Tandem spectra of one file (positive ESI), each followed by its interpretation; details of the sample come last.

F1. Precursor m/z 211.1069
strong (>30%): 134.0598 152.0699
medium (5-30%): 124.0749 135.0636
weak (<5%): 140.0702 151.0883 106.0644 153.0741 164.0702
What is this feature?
Tentatively CC(=O)NCc1c(CO)cnc(C)c1O (C10H14N2O3, [M+H]+). Likely class: Pyridines and derivatives. Estimated probability 0.62. Observed at 26 s.
Structure candidates for C10H14N2O3 [M+H]+, most likely first: CC(=O)NCc1c(CO)cnc(C)c1O, p=0.62 | CC(=O)NCc1c(C)cc(C)n(O)c1=O, p=0.04 | CC(=O)OCc1cnc(C)c(O)c1CN, p=0.04 | none of these, p=0.30
Peak assignments: 124.0749: C7H10NO+ | 134.0598: C8H8NO+ | 140.0702: C7H10NO2+ | 152.0699: C8H10NO2+

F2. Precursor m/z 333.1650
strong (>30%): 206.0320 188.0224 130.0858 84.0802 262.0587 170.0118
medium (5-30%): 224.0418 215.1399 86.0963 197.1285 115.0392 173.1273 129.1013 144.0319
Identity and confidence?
Neutral losses: C8H13NO5 to 130.0858. Fragments with one fitting formula: 115.0392 C5H7O3+, 86.0963 C5H12N+, 84.0802 C5H10N+. Formula: undetermined. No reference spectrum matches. Observed at 48 s.

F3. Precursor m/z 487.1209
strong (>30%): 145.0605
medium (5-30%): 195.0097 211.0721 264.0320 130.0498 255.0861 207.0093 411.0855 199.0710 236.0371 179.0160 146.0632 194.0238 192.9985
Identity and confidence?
Likely formula C19H23N3O10S ([M+H]+, ion C19H24N3O10S+). Likely class: Carboxylic acids and derivatives. The selected precursor is its M+1 isotope peak. Estimated probability 0.82. Observed at 116 s.

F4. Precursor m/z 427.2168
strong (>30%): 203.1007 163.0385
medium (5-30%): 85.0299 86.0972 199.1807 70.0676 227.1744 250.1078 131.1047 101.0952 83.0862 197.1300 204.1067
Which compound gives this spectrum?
Fragments with one fitting formula: 86.0972 C5H12N+, 83.0862 C6H11+. Formula: undetermined. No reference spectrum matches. Observed at 136 s.

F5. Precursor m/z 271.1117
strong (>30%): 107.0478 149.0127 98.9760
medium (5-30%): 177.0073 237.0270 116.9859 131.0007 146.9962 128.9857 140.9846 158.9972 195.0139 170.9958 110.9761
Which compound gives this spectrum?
Formula: undetermined. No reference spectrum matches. Observed at 209 s.

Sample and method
Source given for the study: food metagenome
Mass spectrometer: maXis
Study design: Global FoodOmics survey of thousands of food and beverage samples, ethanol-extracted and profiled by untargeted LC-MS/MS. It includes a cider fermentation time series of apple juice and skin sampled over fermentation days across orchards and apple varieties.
Sample metadata: strain: apple variety Ribston Pippen; material: supernatant from fermenting juice; extract: methanol; latitude and longitude as deposited: 33.07 N, 116.59 W; method: C18 reverse phase, positive ESI, maXis Impact HD; time: day 18 of fermentation
Title: GFOP - Food - Plate1-26;28
Keywords: Food, Global FoodOmics, GFOP, Beverage
